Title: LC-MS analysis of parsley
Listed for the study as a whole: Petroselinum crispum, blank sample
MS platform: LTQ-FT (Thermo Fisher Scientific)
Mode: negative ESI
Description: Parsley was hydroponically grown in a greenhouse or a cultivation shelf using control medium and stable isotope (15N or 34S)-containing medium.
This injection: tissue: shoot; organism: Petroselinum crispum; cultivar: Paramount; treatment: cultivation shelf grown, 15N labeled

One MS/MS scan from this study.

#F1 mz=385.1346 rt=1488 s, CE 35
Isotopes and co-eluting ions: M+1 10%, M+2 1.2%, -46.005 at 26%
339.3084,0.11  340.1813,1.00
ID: Ion formula probably C14H25O12-. Another ion of the same compound would help confirm this. Some main peaks are unassigned, so the spectrum may be mixed.
